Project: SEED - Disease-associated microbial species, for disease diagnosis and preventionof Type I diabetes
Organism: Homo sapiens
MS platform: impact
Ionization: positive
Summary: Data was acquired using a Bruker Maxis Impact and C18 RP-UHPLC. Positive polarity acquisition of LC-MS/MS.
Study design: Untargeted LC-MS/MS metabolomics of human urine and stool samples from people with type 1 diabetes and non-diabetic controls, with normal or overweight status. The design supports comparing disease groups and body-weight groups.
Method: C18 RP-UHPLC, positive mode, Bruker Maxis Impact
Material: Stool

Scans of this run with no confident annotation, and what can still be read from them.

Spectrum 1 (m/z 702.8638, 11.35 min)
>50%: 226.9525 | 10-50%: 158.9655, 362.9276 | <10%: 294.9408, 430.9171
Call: Reads as salt cluster ion (C7H14O21P2Na9+). A better scan would help confirm this. (p = 0.74)

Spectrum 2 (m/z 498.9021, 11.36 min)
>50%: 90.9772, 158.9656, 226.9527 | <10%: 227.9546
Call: Reads as salt cluster ion (C7H3O10F6Na6+). (p = 0.96)

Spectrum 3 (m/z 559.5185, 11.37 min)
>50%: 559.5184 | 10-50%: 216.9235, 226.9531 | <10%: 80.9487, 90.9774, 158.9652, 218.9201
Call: Likely inorganic or metal-containing ion. (p = 0.80)

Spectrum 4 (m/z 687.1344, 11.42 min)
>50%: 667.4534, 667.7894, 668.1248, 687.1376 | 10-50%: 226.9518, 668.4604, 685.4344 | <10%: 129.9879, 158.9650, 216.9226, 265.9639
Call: Likely inorganic or metal-containing ion. A better scan would help confirm this. (p = 0.74)

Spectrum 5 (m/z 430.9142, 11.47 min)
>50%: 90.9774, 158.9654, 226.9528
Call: Likely inorganic or metal-containing ion. (p = 0.80)

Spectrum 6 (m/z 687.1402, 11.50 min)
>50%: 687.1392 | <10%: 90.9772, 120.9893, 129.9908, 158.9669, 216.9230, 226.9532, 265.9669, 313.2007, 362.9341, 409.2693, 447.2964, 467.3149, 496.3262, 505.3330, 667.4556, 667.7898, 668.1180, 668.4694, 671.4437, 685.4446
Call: Likely inorganic or metal-containing ion. (p = 0.80)

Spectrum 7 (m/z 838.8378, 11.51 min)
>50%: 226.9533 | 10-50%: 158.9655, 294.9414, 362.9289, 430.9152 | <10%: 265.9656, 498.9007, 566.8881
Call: Reads as salt cluster ion (C9H8O17F12P2Na7+). (p = 0.76)

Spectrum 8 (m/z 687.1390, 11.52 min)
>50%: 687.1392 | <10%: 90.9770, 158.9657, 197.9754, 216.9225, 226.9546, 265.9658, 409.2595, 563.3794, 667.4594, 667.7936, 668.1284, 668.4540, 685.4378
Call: Likely inorganic or metal-containing ion. (p = 0.80)
